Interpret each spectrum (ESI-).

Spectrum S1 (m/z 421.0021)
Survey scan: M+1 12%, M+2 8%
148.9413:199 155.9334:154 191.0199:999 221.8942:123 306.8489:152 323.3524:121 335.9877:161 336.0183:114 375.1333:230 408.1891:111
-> Tentative formulas, best first: C15H13BrF3N2O4- 0.86. Top candidate: [M-H]- of C15H14BrF3N2O4. Assuming C15H13BrF3N2O4-: fragments: 335.9877 C14H11BrNO4-, 148.9413 C4H3BrF-. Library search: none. Retention time: 1233 s. Energy setting: 35.

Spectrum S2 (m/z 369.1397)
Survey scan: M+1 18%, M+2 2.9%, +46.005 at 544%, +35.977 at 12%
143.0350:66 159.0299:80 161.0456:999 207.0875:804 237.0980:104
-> Tentative composition C14H25O11-. Estimated probability 0.69. Retention time: 1432 s. Energy setting: 35.
Peak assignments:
143.0350 = C6H7O4-
159.0299 = C6H7O5-
161.0456 = C6H9O5-
207.0875 = C8H15O6-
237.0980 = C9H17O7-

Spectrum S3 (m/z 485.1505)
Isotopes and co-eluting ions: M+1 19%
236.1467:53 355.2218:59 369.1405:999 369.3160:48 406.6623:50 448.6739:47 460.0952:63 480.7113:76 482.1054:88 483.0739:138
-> Tentative composition C18H29O15-. Estimated probability 0.54. Retention time: 1447 s. Energy setting: 35.
Peak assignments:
369.1405 = C14H25O11-

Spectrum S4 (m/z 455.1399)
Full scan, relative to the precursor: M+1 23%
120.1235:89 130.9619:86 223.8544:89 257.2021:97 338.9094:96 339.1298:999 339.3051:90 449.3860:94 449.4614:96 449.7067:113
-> Tentative formulas, best first: C17H27O14- 0.16. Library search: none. Retention time: 1454 s. Energy setting: 35.

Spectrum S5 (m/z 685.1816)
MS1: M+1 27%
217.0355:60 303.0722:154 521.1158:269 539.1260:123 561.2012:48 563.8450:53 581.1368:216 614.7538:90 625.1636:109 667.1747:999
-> Neutral losses: C6H10O4 to 539.1260. Tentative formulas, best first: C39H29N2O10- 0.57. Top candidate: [M-H]- of C39H30N2O10. Assuming C39H29N2O10-: main product ions: 667.1747 C39H27N2O9-, 625.1636 C37H25N2O8-, 581.1368 C35H21N2O7-, 539.1260 C33H19N2O6-, 521.1158 C33H17N2O5-, 303.0722 C12H15O9-, 217.0355 C8H9O7-. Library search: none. Retention time: 1458 s. Energy setting: 35.

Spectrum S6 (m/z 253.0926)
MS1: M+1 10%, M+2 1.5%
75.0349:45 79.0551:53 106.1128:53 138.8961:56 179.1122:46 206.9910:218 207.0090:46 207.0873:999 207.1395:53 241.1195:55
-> Tentative composition C9H17O8-. Estimated probability 0.86. Retention time: 1477 s. Energy setting: 35.
Peak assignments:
79.0551 = C6H7-
207.0873 = C8H15O6- loss of CH2O2

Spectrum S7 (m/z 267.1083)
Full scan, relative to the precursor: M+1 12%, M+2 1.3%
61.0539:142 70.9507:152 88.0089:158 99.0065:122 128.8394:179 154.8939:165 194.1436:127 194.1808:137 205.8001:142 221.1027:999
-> Tentative composition C10H19O8-. Much of the strong signal is not assigned to this ion. Retention time: 1566 s. Energy setting: 35.

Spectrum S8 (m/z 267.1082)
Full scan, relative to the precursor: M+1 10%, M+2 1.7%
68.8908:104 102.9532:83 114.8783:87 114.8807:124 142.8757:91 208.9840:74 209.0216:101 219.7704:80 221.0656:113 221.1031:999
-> Tentative composition C10H19O8-. Estimated probability 0.84. Retention time: 1615 s. Energy setting: 35.
Peak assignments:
221.1031 = C9H17O6- loss of CH2O2

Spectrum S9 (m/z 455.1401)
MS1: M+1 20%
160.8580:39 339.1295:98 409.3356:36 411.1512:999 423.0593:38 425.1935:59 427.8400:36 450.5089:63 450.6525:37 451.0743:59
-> Neutral losses: CO2 to 411.1512. Tentative formulas, best first: C17H27O14- 0.35. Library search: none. Retention time: 1647 s. Energy setting: 35.

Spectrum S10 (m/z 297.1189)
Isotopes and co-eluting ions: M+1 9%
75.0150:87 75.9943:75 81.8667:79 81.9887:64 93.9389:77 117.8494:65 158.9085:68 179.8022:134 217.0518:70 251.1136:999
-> Tentative composition C11H21O9-. Estimated probability 0.75. Retention time: 1662 s. Energy setting: 35.
Peak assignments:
251.1136 = C10H19O7- loss of CH2O2

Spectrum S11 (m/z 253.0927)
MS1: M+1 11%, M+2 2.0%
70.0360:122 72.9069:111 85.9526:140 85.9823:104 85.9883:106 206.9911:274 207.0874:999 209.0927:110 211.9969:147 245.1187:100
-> Tentative composition C9H17O8-. Much of the strong signal is not assigned to this ion. Retention time: 1706 s. Energy setting: 35.

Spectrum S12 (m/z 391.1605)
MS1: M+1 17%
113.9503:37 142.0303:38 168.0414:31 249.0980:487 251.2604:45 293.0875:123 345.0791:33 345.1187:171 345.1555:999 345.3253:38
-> Tentative composition C17H27O10-. Estimated probability 0.79. Retention time: 1713 s. Energy setting: 35.
Peak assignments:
249.0980 = C10H17O7-
293.0875 = C11H17O9- loss of C6H10O
345.1187 = C15H21O9- loss of C2H6O
345.1555 = C16H25O8- loss of CH2O2

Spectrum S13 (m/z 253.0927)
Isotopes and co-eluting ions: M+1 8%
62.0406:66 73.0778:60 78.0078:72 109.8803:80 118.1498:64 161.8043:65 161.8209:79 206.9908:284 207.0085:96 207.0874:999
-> Tentative composition C9H17O8-. Estimated probability 0.87. Retention time: 1821 s. Energy setting: 35.
Peak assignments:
207.0874 = C8H15O6- loss of CH2O2

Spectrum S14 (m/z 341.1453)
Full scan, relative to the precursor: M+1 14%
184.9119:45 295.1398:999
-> Neutral losses: CH2O2 to 295.1398. Tentative formulas, best first: C13H25O10- 0.51. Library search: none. Retention time: 1837 s. Energy setting: 35.

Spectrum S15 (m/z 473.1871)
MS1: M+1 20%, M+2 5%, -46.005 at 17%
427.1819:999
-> Tentative composition C18H33O14-. Estimated probability 0.55. Retention time: 1860 s. Energy setting: 35.
Peak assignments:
427.1819 = C17H31O12- loss of CH2O2

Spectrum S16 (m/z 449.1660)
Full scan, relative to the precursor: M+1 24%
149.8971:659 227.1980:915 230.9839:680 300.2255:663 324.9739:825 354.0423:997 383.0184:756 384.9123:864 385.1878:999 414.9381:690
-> Tentative composition C19H29O12-. Much of the strong signal is not assigned to this ion. Retention time: 1918 s. Energy setting: 35.

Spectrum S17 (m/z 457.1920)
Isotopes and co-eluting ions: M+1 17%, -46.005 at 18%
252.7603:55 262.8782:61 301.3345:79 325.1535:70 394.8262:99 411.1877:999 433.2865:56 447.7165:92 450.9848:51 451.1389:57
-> Tentative composition C18H33O13-. Estimated probability 0.59. Retention time: 1951 s. Energy setting: 35.
Peak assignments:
411.1877 = C17H31O11- loss of CH2O2

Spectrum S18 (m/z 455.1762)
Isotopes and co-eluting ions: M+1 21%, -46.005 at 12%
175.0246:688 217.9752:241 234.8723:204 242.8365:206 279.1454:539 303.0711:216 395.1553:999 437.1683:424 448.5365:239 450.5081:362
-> Tentative composition C18H31O13-. Much of the strong signal is not assigned to this ion. Retention time: 2139 s. Energy setting: 35.

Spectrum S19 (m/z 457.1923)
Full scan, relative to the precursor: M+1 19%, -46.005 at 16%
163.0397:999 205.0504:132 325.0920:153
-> Tentative formulas, best first: C19H29N4O9- 0.15. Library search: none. Retention time: 2153 s. Energy setting: 35.

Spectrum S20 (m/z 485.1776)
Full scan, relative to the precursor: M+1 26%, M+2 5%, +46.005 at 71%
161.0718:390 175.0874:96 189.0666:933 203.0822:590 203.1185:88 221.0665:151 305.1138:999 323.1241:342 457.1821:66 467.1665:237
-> Tentative composition C21H29N2O11-. Estimated probability 0.59. Retention time: 2195 s. Energy setting: 35.
Peak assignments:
161.0718 = C9H9N2O-
175.0874 = C10H11N2O-
189.0666 = C10H9N2O2-
203.0822 = C11H11N2O2-
203.1185 = C12H15N2O-
221.0665 = C8H13O7-
305.1138 = C15H17N2O5-
323.1241 = C15H19N2O6-
457.1821 = C20H29N2O10- loss of CO
467.1665 = C21H27N2O10- loss of H2O

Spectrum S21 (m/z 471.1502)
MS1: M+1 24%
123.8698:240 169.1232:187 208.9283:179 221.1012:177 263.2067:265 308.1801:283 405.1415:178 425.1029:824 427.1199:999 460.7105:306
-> Tentative composition C21H27O12-. Much of the strong signal is not assigned to this ion. Retention time: 2225 s. Energy setting: 35.

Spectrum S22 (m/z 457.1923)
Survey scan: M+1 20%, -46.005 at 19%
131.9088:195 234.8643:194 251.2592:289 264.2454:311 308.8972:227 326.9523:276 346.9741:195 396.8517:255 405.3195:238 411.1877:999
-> Tentative composition C18H33O13-. Much of the strong signal is not assigned to this ion. Retention time: 2229 s. Energy setting: 35.

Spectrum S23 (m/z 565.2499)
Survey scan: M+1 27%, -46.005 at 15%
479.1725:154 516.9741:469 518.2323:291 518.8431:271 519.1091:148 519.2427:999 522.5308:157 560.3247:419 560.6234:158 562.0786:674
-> Tentative composition C25H41O14-. Much of the strong signal is not assigned to this ion. Retention time: 2248 s. Energy setting: 35.

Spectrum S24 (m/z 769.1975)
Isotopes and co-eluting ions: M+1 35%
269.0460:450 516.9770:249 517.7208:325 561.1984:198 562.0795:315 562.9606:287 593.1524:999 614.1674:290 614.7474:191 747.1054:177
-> Tentative composition C37H37O18-. Retention time: 2307 s. Energy setting: 35.

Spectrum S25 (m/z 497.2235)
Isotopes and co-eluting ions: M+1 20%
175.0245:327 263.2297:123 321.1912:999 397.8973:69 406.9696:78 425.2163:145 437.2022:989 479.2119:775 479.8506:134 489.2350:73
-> Neutral losses: H2O to 479.2119, C2H4O2 to 437.2022, C6H8O6 to 321.1912. No formula scored well. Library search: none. Retention time: 2313 s. Energy setting: 35.

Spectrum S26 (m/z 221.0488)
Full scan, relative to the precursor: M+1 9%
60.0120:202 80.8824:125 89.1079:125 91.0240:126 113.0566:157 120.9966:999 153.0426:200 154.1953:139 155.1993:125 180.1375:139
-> No formula scored well. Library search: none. Retention time: 2323 s. Energy setting: 35.

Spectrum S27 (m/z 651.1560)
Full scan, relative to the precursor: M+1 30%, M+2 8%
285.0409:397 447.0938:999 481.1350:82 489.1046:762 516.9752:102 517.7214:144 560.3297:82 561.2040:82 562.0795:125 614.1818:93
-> C29H31O17-; most likely C29H32O17 as [M-H]-. No structure assigned. Estimated probability 0.81. Retention time: 2353 s. Energy setting: 35.
Peak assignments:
285.0409 = C15H9O6-
447.0938 = C21H19O11-
481.1350 = C22H25O12-
489.1046 = C23H21O12-

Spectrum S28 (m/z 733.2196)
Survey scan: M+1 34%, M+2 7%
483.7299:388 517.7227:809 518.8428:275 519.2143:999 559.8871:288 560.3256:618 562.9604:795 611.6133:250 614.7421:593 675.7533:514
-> Tentative composition C31H41O20-. A better scan would help confirm this. Much of the strong signal is not assigned to this ion. Retention time: 2443 s. Energy setting: 35.

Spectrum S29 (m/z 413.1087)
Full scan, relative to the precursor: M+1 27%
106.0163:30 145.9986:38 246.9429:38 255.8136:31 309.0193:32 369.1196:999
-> Tentative composition C18H21O11-. Estimated probability 0.62. Retention time: 2482 s. Energy setting: 35.
Peak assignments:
369.1196 = C17H21O9- loss of CO2

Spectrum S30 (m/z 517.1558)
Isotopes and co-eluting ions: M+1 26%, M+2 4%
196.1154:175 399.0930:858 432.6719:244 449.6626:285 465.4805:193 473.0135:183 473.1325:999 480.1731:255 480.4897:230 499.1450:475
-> Tentative composition C22H29O14-. Much of the strong signal is not assigned to this ion. Retention time: 2498 s. Energy setting: 35.

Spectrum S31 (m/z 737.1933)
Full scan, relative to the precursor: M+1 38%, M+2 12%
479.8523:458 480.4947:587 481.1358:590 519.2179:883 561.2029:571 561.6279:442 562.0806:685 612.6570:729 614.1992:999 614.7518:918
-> Tentative composition C33H37O19-. Much of the strong signal is not assigned to this ion. Retention time: 2522 s. Energy setting: 35.

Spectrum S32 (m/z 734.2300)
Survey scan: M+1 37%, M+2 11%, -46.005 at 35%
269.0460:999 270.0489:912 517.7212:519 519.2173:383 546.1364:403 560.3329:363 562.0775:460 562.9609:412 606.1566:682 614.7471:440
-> Tentative composition C34H40NO17-. Much of the strong signal is not assigned to this ion. Retention time: 2583 s. Energy setting: 35.

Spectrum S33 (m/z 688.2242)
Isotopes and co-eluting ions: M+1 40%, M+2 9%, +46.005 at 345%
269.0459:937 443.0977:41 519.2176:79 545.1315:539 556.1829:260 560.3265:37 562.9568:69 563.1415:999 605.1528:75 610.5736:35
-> Tentative composition C33H38NO15-. Estimated probability 0.70. Retention time: 2598 s. Energy setting: 35.
Peak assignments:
269.0459 = C15H9O5-
443.0977 = C22H19O10-
545.1315 = C26H25O13-
556.1829 = C28H30NO11-
563.1415 = C26H27O14-
605.1528 = C28H29O15- loss of C5H9N

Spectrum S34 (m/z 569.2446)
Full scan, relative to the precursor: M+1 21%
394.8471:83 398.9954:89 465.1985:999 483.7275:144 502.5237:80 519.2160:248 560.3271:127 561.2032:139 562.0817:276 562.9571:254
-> Tentative formulas, best first: C37H33N2O4- 0.14. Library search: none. Retention time: 2655 s. Energy setting: 35.

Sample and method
Listed for the study as a whole: Petroselinum crispum, blank sample
Mass spectrometer: LTQ-FT (Thermo Fisher Scientific)
Sample: cultivar: Paramount; organism: Petroselinum crispum; treatment: cultivation shelf grown; tissue: shoot
Data set: LC-MS analysis of parsley
Repository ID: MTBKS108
